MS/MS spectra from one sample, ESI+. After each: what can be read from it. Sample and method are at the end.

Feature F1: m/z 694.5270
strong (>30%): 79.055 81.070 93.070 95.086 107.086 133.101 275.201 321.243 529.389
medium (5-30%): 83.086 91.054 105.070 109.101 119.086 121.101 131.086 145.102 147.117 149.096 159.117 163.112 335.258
Tentative composition C40H72NO8+. A better scan would help confirm this. Retention time: 857 s.
Assigned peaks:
  79.055: C6H7+
  81.070: C6H9+
  83.086: C6H11+
  91.054: C7H7+
  93.070: C7H9+
  95.086: C7H11+
  105.070: C8H9+
  107.086: C8H11+
  109.101: C8H13+
  119.086: C9H11+
  121.101: C9H13+
  131.086: C10H11+
  133.101: C10H13+
  145.102: C11H13+
  147.117: C11H15+
  149.096: C10H13O+
  159.117: C12H15+
  163.112: C11H15O+
  275.201: C18H27O2+
  321.243: C20H33O3+
  335.258: C21H35O3+

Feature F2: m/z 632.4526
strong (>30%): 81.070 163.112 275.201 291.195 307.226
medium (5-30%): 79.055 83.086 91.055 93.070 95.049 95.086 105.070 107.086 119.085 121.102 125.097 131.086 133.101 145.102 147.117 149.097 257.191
Formula candidates: C37H62NO7+, score 0.82. If C37H62NO7+: assigned ions: 307.226 C19H31O3+, 291.195 C18H27O3+, 275.201 C18H27O2+, 257.191 C18H25O+, 163.112 C11H15O+, 149.097 C10H13O+, 147.117 C11H15+, 145.102 C11H13+, 133.101 C10H13+, 131.086 C10H11+, 125.097 C8H13O+, 121.102 C9H13+, 119.085 C9H11+, 107.086 C8H11+, 105.070 C8H9+, 95.086 C7H11+, 95.049 C6H7O+, 93.070 C7H9+, 91.055 C7H7+, 83.086 C6H11+, 81.070 C6H9+, 79.055 C6H7+. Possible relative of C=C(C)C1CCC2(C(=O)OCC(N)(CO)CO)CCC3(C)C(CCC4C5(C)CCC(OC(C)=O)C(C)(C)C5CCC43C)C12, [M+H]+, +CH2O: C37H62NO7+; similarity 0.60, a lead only. Retention time: 859 s.

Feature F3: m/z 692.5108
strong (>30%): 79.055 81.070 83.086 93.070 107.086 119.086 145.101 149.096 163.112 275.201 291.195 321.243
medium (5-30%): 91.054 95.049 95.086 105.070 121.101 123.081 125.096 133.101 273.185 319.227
Tentative composition C40H70NO8+. This ion alone may not settle the call. Retention time: 860 s.
Assigned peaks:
  79.055: C6H7+
  81.070: C6H9+
  83.086: C6H11+
  91.054: C7H7+
  93.070: C7H9+
  95.049: C6H7O+
  95.086: C7H11+
  105.070: C8H9+
  107.086: C8H11+
  119.086: C9H11+
  121.101: C9H13+
  123.081: C8H11O+
  125.096: C8H13O+
  133.101: C10H13+
  145.101: C11H13+
  149.096: C10H13O+
  163.112: C11H15O+
  273.185: C18H25O2+
  275.201: C18H27O2+
  291.195: C18H27O3+
  319.227: C20H31O3+
  321.243: C20H33O3+

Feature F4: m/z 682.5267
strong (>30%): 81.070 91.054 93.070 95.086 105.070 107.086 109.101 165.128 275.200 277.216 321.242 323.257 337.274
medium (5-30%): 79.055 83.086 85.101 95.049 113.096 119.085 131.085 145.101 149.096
Formula candidates: C39H72NO8+, score 0.84. If C39H72NO8+: fragments: 337.274 C21H37O3+, 321.242 C20H33O3+, 277.216 C18H29O2+, 275.200 C18H27O2+, 165.128 C11H17O+, 149.096 C10H13O+, 145.101 C11H13+, 131.085 C10H11+, 119.085 C9H11+, 113.096 C7H13O+, 109.101 C8H13+, 107.086 C8H11+, 105.070 C8H9+, 95.086 C7H11+, 95.049 C6H7O+, 93.070 C7H9+, 91.054 C7H7+, 85.101 C6H13+, 83.086 C6H11+, 81.070 C6H9+, 79.055 C6H7+. Retention time: 861 s.

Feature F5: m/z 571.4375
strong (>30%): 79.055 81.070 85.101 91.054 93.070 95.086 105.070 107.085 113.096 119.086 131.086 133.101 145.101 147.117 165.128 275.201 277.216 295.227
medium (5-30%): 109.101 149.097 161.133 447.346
Tentative composition C36H59O5+. Retention time: 862 s.
Assigned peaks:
  79.055: C6H7+
  81.070: C6H9+
  85.101: C6H13+
  91.054: C7H7+
  93.070: C7H9+
  95.086: C7H11+
  105.070: C8H9+
  107.085: C8H11+
  109.101: C8H13+
  113.096: C7H13O+
  119.086: C9H11+
  131.086: C10H11+
  133.101: C10H13+
  145.101: C11H13+
  147.117: C11H15+
  149.097: C10H13O+
  161.133: C12H17+
  165.128: C11H17O+
  275.201: C18H27O2+
  277.216: C18H29O2+
  295.227: C18H31O3+
  447.346: C28H47O4+

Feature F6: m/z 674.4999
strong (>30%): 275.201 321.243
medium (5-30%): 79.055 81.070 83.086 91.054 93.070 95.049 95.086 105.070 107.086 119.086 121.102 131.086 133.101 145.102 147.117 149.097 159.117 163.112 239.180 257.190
Tentative composition C40H68NO7+. Retention time: 864 s.
Assigned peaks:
  79.055: C6H7+
  81.070: C6H9+
  83.086: C6H11+
  91.054: C7H7+
  93.070: C7H9+
  95.049: C6H7O+
  95.086: C7H11+
  105.070: C8H9+
  107.086: C8H11+
  119.086: C9H11+
  121.102: C9H13+
  131.086: C10H11+
  133.101: C10H13+
  145.102: C11H13+
  147.117: C11H15+
  149.097: C10H13O+
  159.117: C12H15+
  163.112: C11H15O+
  239.180: C18H23+
  257.190: C18H25O+
  275.201: C18H27O2+
  321.243: C20H33O3+

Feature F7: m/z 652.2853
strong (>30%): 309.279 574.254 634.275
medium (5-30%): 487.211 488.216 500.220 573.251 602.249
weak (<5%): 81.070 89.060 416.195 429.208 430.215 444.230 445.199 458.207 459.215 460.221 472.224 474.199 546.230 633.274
Ion formula C37H39N4O7+; adduct and structure open. What was isolated is the M+1 isotope of that ion. Retention time: 868 s.

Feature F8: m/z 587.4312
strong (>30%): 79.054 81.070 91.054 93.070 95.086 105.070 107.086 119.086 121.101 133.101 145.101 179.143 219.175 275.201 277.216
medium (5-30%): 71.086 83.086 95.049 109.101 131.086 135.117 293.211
Tentative composition C36H59O6+. Retention time: 869 s.
Assigned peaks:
  71.086: C5H11+
  79.054: C6H7+
  81.070: C6H9+
  83.086: C6H11+
  91.054: C7H7+
  93.070: C7H9+
  95.049: C6H7O+
  95.086: C7H11+
  105.070: C8H9+
  107.086: C8H11+
  109.101: C8H13+
  119.086: C9H11+
  121.101: C9H13+
  131.086: C10H11+
  133.101: C10H13+
  135.117: C10H15+
  145.101: C11H13+
  179.143: C12H19O+
  219.175: C15H23O+
  275.201: C18H27O2+
  277.216: C18H29O2+
  293.211: C18H29O3+

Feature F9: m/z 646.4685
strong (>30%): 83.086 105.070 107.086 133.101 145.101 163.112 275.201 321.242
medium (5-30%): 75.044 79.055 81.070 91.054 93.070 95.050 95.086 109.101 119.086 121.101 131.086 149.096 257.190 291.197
Formula candidates: C38H64NO7+, score 0.82. If C38H64NO7+: fragment formulas: 321.242 C20H33O3+, 291.197 C18H27O3+, 275.201 C18H27O2+, 257.190 C18H25O+, 163.112 C11H15O+, 149.096 C10H13O+, 145.101 C11H13+, 133.101 C10H13+, 131.086 C10H11+, 121.101 C9H13+, 119.086 C9H11+, 109.101 C8H13+, 107.086 C8H11+, 105.070 C8H9+, 95.086 C7H11+, 95.050 C6H7O+, 93.070 C7H9+, 91.054 C7H7+, 83.086 C6H11+, 81.070 C6H9+, 79.055 C6H7+, 75.044 C3H7O2+. Retention time: 874 s.

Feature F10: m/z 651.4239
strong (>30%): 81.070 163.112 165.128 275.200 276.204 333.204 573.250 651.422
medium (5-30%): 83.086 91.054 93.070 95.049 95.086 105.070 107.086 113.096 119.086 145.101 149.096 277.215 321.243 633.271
By mass alone: 165.128 C11H17O+, 163.112 C11H15O+, 149.096 C10H13O+, 145.101 C11H13+, 119.086 C9H11+, 113.096 C7H13O+, 107.086 C8H11+, 105.070 C8H9+, 95.086 C7H11+, 95.049 C6H7O+, 93.070 C7H9+, 91.054 C7H7+, 83.086 C6H11+, 81.070 C6H9+. Possible markers: 91.054 (benzyl or tropylium). Formula candidates: C38H60NaO7+, score 0.08. Retention time: 876 s.

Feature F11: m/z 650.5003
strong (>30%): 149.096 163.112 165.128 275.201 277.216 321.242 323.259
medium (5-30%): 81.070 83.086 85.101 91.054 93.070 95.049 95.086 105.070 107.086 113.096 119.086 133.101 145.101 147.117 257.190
Formula candidates: C38H68NO7+, score 0.79. Top candidate: [M+H]+ of C38H67NO7. If C38H68NO7+: assigned ions: 323.259 C20H35O3+, 321.242 C20H33O3+, 277.216 C18H29O2+, 275.201 C18H27O2+, 257.190 C18H25O+, 165.128 C11H17O+, 163.112 C11H15O+, 149.096 C10H13O+, 147.117 C11H15+, 145.101 C11H13+, 133.101 C10H13+, 119.086 C9H11+, 113.096 C7H13O+, 107.086 C8H11+, 105.070 C8H9+, 95.086 C7H11+, 95.049 C6H7O+, 93.070 C7H9+, 91.054 C7H7+, 85.101 C6H13+, 83.086 C6H11+, 81.070 C6H9+. Retention time: 876 s.

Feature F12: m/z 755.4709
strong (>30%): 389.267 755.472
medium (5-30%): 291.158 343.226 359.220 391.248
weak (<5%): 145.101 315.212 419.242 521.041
Tentative composition C42H68NaO10+. Retention time: 878 s.
Assigned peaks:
  145.101: C11H13+
  315.212: C24H27+
  343.226: C20H32NaO3+
  359.220: C20H32NaO4+
  391.248: C23H35O5+
  755.472: precursor

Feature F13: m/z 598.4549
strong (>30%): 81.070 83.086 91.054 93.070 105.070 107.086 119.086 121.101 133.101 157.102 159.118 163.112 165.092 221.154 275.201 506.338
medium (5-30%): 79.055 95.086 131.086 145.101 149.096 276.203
Tentative composition C38H61O5+. What was isolated is the M+1 isotope of that ion. Retention time: 886 s.

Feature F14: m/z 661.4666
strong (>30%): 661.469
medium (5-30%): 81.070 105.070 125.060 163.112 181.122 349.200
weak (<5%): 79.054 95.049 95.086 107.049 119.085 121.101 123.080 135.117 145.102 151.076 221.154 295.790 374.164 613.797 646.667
Ion C37H66NaO8+, likely [M+Na]+ of C37H66O8; structure open. Class: Fatty Acyls. A better scan would help confirm this. Retention time: 892 s.
Candidates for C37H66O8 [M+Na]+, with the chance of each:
  CCCCCC(O)C=CC1C(O)CC(O)C1CC=CCC(=O)OCC(O)COC(=O)CCCCCCCCCCCCC(C)C (0.15)
  CCCCCCCCCCCCCCCC(=O)OCC(O)COC(=O)CC=CCC1C(O)CC(O)C1C=CC(O)CCCCC (0.08)
  CCCCCC(O)C=CC1C(O)CC(O)C1CC=CCC(=O)OC(CO)COC(=O)CCCCCCCCCCCCC(C)C (0.03)
  CCCCCCCCCCCCCCCC(=O)OCC(CO)OC(=O)CC=CCC1C(O)CC(O)C1C=CC(O)CCCCC (0.03)
  other (0.71)
Assigned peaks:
  79.054: C6H7+
  81.070: C6H9+
  95.049: C6H7O+
  95.086: C7H11+
  105.070: C8H9+
  107.049: C7H7O+
  119.085: C9H11+
  121.101: C9H13+
  123.080: C8H11O+
  125.060: C7H9O2+
  135.117: C10H15+
  145.102: C11H13+
  151.076: C9H11O2+
  163.112: C11H15O+
  181.122: C11H17O2+
  221.154: C14H21O2+
  661.469: precursor

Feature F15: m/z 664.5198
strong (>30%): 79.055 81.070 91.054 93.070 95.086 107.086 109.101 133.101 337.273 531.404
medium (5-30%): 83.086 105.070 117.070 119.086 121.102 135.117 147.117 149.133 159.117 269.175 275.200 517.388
By mass alone: 159.117 C12H15+, 149.133 C11H17+, 147.117 C11H15+, 135.117 C10H15+, 133.101 C10H13+, 121.102 C9H13+, 119.086 C9H11+, 117.070 C9H9+, 109.101 C8H13+, 107.086 C8H11+, 105.070 C8H9+, 95.086 C7H11+, 93.070 C7H9+, 91.054 C7H7+, 83.086 C6H11+, 81.070 C6H9+, 79.055 C6H7+. Possible markers: 91.054 (benzyl or tropylium). Retention time: 896 s.

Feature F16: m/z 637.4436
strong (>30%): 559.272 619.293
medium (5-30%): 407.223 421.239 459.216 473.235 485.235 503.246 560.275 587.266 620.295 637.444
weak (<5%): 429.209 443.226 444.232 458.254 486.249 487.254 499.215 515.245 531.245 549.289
Tentative composition C38H62NaO6+. This ion alone may not settle the call. Much of the strong signal is not assigned to this ion. Retention time: 900 s.

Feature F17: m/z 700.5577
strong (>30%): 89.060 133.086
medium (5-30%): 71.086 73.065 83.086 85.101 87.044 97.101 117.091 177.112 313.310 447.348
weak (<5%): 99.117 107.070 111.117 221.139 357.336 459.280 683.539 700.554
Tentatively CCCCCCCCCCCCCCCCOCCOCCOCCOCCOCCOCCOCCOCCOCCOCCO or a related isomer (C36H74O11, [M+NH4]+). Class: Organooxygen compounds. Retention time: 904 s.
Candidates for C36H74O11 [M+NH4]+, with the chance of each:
  CCCCCCCCCCCCCCCCOCCOCCOCCOCCOCCOCCOCCOCCOCCOCCO (0.50)
  other (0.50)
Assigned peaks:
  71.086: C5H11+
  73.065: C4H9O+
  83.086: C6H11+
  85.101: C6H13+
  87.044: C4H7O2+
  89.060: C4H9O2+
  97.101: C7H13+
  107.070: C4H11O3+
  111.117: C8H15+
  117.091: C6H13O2+
  133.086: C6H13O3+
  177.112: C8H17O4+
  313.310: C20H41O2+
  700.554: precursor

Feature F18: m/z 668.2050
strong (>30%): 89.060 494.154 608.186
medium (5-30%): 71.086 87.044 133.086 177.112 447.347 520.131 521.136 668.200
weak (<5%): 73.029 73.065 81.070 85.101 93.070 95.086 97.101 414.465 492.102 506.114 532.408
Neutral losses: C2H4O2 to 608.186. By mass alone: 133.086 C6H13O3+, 89.060 C4H9O2+, 87.044 C4H7O2+, 71.086 C5H11+. Possible markers: 133.086 (polyethylene glycol unit), 89.060 (polyethylene glycol unit). Retention time: 914 s.

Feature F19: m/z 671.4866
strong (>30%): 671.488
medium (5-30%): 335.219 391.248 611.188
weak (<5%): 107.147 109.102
Tentative composition C39H68NaO7+. Retention time: 915 s.
Candidates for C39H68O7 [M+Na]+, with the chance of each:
  Uvaricin, CCCCCCCCCCC(OC(C)=O)C1CCC(C2CCC(C(O)CCCCCCCCCCCCC3=CC(C)OC3=O)O2)O1 (0.41)
  other (0.59)
Assigned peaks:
  109.102: C8H13+
  335.219: C18H32NaO4+
  391.248: C23H35O5+
  671.488: precursor

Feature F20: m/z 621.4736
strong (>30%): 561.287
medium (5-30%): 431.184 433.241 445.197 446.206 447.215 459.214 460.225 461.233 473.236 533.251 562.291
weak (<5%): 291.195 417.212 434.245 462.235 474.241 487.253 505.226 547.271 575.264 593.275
Tentative composition C37H65O7+. This ion alone may not settle the call. Much of the strong signal is not assigned to this ion. Retention time: 921 s.

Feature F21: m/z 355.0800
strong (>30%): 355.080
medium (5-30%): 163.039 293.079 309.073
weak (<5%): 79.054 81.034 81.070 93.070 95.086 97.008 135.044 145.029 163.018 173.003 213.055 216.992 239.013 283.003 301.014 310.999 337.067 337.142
By mass alone: 81.070 C6H9+, 79.054 C6H7+. Retention time: 933 s.

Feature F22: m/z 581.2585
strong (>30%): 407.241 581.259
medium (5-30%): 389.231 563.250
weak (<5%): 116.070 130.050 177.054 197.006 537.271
Formula candidates: C28H38N4NaO8+, score 0.27. Retention time: 933 s.

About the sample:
Species named by the depositors: Solanum lycopersicum
Acquired on: Q Exactive
Study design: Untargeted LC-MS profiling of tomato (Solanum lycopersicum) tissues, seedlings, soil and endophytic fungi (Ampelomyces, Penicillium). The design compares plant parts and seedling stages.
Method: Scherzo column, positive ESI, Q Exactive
Material: soil
Extract: methanol-water (1:1)
Title: Tomato Endophyte Positive Mode
